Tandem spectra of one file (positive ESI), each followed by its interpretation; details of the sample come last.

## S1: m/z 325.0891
85.029|11.61 "C4H5O2+"
97.029|10.42 "C5H5O2+"
102.092|15.78
129.055|12.77 "C6H9O3+"
147.065|11.76 "C6H11O4+"
176.128|20.42
192.077|76.03
193.080|17.24
194.092|15.03
325.089|100.00 "precursor"
Ion formula probably C13H18NaO8+. A better scan would help confirm this. Elutes at 0.6 min.

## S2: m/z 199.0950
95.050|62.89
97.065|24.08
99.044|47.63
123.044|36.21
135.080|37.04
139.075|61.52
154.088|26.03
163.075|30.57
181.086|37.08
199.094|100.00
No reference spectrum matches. No confident formula. Losses from the precursor: H2O to 181.086, 2 H2O to 163.075, C2H4O2 to 139.075. By mass alone: 123.044 C7H7O2+, 99.044 C5H7O2+, 97.065 C6H9O+, 95.050 C6H7O+. Elutes at 0.8 min.

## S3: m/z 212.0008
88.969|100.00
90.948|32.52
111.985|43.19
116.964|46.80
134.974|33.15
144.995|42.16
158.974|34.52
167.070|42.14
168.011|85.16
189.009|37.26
Probably not a sample metabolite as such: iron adduct ion, FeC7H10NO3+. Elutes at 0.6 min.

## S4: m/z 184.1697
97.065|4.11 "C6H9O+ loss of C5H13N"
98.060|4.52 "C5H8NO+ loss of C6H14"
102.092|100.00 "C5H12NO+ loss of C6H10"
103.095|6.09
109.065|3.94
117.980|4.56
121.065|6.08
125.060|7.24
153.055|4.63
184.170|19.13 "precursor"
Ion C11H22NO+, likely [M+H]+ of C11H21NO; structure open. Elutes at 0.7 min.

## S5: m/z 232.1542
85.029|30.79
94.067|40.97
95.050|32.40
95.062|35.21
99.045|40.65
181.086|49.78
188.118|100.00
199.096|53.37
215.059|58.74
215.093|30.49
Ion formula probably C11H22NO4+. Some main peaks are unassigned, so the spectrum may be mixed. Elutes at 0.8 min.

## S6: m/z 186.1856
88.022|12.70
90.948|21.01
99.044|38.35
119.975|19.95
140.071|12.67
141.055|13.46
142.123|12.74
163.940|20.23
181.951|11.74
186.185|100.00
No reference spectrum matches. No confident formula. By mass alone: 142.123 C8H16NO+. Elutes at 0.5 min.

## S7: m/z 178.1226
81.070|6.00 "C6H9+ loss of C5H7NO"
91.055|13.27 "C7H7+ loss of C4H9NO"
97.065|12.12 "C6H9O+ loss of C5H7N"
109.065|6.30 "C7H9O+ loss of C4H7N"
119.049|44.09 "C8H7O+ loss of C3H9N"
137.060|8.15
147.044|16.80
161.059|8.78
172.953|7.10
178.123|100.00 "precursor"
Ion formula probably C11H16NO+. Elutes at 0.6 min.

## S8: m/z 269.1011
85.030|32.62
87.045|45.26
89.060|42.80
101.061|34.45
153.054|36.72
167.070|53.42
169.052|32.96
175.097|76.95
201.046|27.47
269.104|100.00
Ion formula probably C13H17O6+. Elutes at 0.7 min.

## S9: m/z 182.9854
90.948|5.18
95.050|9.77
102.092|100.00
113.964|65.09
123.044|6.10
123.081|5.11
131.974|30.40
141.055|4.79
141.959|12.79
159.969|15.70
Probably not a sample metabolite as such: iron adduct ion, FeC5H7N2O2+. Elutes at 0.6 min.

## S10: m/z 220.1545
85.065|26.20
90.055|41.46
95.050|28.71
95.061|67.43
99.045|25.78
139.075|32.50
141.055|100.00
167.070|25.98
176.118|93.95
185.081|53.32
The ion is C10H22NO4+. This ion alone may not settle the call. Some main peaks are unassigned, so the spectrum may be mixed. Elutes at 0.6 min.

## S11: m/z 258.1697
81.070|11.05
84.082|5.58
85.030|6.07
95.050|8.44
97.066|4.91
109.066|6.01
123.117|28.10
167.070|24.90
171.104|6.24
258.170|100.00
Ion formula probably C13H24NO4+. Elutes at 0.8 min.

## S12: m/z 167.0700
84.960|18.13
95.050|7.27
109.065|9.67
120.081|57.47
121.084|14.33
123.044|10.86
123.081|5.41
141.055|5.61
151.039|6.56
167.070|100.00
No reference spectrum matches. No confident formula. By mass alone: 123.044 C7H7O2+, 109.065 C7H9O+, 95.050 C6H7O+. Elutes at 0.6 min.

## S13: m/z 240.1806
89.060|43.16 "C4H9O2+"
107.071|4.82 "C4H11O3+ from *OCCOCCO"
133.086|27.37
151.097|5.20 "C6H15O4+ from *OCCOCCOCCO"
177.112|5.52 "C8H17O4+ loss of C2H9NO"
195.123|100.00 "C8H19O5+ loss of C2H7N"
196.126|10.99
217.016|3.95
[M+NH4]+ of C10H22O5, probably 3,6,9,12-Tetraoxatetradecan-1-ol, CCOCCOCCOCCOCCO. Likely class: Organooxygen compounds. Elutes at 0.6 min.
Ranked candidates for C10H22O5 [M+NH4]+: 3,6,9,12-Tetraoxatetradecan-1-ol, CCOCCOCCOCCOCCO: 0.72 | not listed: 0.28

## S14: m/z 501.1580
137.060|15.73 "C8H9O2+"
138.064|1.55
206.058|1.89 "C11H10O4+•"
207.066|1.97 "C11H11O4+"
262.320|1.15
317.084|18.05 "C11H18NaO9+"
338.251|1.21
369.119|1.97 "C17H21O9+"
485.961|1.18
501.158|100.00 "precursor"
Ion formula probably C20H30NaO13+. Elutes at 0.8 min.
Ranked candidates for C20H30O13 [M+Na]+: Kelampayoside A, COc1cc(OC2OC(COC3OCC(O)(CO)C3O)C(O)C(O)C2O)cc(OC)c1OC: 0.19 | not listed: 0.81

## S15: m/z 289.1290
97.029|12.72 "C5H5O2+"
111.044|14.00 "C6H7O2+"
123.046|18.13
135.044|13.35 "C8H7O2+"
139.041|28.44
212.071|12.87 "C13H10NO2+ loss of CH7N3O"
230.081|63.28 "C13H12NO3+ loss of CH5N3"
231.084|10.17
271.124|11.72
289.129|100.00 "precursor"
Ion formula probably C14H17N4O3+. A better scan would help confirm this. Elutes at 0.6 min.

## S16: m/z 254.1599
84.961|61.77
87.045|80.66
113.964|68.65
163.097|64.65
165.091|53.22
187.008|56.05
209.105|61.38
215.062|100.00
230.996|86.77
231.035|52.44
The ion is C10H24NO6+. A better scan would help confirm this. Some main peaks are unassigned, so the spectrum may be mixed. Elutes at 0.7 min.

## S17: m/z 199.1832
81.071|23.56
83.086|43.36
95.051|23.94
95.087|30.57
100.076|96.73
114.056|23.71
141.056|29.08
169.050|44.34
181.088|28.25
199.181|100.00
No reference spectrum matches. No confident formula. Elutes at 0.4 min.

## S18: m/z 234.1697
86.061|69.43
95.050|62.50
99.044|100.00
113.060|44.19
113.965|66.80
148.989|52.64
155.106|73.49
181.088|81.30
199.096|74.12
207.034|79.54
Ion formula probably C11H24NO4+. Some main peaks are unassigned, so the spectrum may be mixed. Elutes at 0.6 min.

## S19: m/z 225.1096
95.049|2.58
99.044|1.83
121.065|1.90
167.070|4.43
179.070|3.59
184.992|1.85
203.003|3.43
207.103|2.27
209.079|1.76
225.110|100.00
Ion formula probably C10H18NaO4+. A better scan would help confirm this. Elutes at 0.8 min.

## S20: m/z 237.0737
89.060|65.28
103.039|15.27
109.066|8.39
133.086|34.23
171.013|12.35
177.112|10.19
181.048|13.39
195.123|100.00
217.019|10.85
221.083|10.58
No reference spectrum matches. No confident formula. By mass alone: 103.039 C4H7O3+, 89.060 C4H9O2+. Elutes at 0.7 min.

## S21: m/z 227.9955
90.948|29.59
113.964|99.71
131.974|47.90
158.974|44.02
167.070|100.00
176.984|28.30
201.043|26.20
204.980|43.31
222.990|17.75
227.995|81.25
Probably not a sample metabolite as such: iron adduct ion, FeC7H10NO4+. Elutes at 0.6 min.

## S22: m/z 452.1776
85.029|47.83 "C4H5O2+"
97.029|47.14 "C5H5O2+"
109.029|33.64 "C6H5O2+"
115.039|46.97 "C5H7O3+"
123.044|33.74 "C7H7O2+"
133.050|46.53 "C5H9O4+"
139.039|56.98 "C7H7O3+"
141.055|85.01 "C7H9O3+"
271.119|100.00 "C13H19O6+"
272.123|34.16
Tentatively COc1cc(OC2OC(COC3OCC(O)(CO)C3O)C(O)C(O)C2O)ccc1O or a related isomer (C18H26O12, [M+NH4]+). Elutes at 0.6 min.

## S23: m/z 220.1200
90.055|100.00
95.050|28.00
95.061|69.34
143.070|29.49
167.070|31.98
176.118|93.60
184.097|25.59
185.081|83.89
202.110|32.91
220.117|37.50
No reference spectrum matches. No confident formula. Losses from the precursor: H2O to 202.110. By mass alone: 95.061 C5H7N2+, 90.055 C3H8NO2+. Elutes at 0.7 min.

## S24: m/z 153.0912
95.050|100.00 "C6H7O+ loss of C3H6O"
97.065|15.99 "C6H9O+ loss of C3H4O"
109.065|19.04 "C7H9O+ loss of C2H4O"
111.044|15.42 "C6H7O2+ loss of C3H6"
111.081|20.79 "C7H11O+ loss of C2H2O"
113.964|41.92
130.982|12.81
131.974|18.96
137.023|16.39
153.091|11.32 "precursor"
Ion C9H13O2+, likely [M+H]+ of C9H12O2; structure open. Elutes at 0.7 min.

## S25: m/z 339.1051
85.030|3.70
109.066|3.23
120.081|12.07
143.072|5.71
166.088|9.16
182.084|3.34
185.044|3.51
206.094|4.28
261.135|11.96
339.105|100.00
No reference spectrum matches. No confident formula. By mass alone: 120.081 C8H10N+. Elutes at 0.6 min.

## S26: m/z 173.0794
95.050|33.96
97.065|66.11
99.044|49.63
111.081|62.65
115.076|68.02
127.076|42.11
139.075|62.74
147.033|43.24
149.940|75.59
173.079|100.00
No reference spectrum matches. No confident formula. By mass alone: 127.076 C7H11O2+, 115.076 C6H11O2+, 111.081 C7H11O+, 99.044 C5H7O2+, 97.065 C6H9O+, 95.050 C6H7O+. Elutes at 0.5 min.

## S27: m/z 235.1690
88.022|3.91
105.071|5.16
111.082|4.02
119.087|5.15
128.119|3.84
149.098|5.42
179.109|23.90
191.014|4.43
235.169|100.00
Ion formula probably C15H23O2+. Elutes at 0.5 min.

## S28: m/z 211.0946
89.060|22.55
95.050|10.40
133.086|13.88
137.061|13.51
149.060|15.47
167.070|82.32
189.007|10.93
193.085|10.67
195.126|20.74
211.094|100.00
Ion formula probably C9H16NaO4+. This ion alone may not settle the call. Elutes at 0.6 min.

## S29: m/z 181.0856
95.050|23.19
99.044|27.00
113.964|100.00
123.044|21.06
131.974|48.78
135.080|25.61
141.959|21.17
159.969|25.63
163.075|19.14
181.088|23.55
Ion formula probably C10H13O3+. Some main peaks are unassigned, so the spectrum may be mixed. Elutes at 0.8 min.

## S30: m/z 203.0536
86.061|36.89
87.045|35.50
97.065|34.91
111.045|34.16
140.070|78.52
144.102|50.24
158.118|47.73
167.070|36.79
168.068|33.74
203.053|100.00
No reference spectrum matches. No confident formula. By mass alone: 111.045 C6H7O2+, 97.065 C6H9O+. Elutes at 0.5 min.

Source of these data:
Source given for the study: environmental samples
MS platform: Q-Exactive
Preparation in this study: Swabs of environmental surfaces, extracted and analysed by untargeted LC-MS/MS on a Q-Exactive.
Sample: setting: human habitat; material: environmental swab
Dataset: MS Human Habitat Group 2
Tags: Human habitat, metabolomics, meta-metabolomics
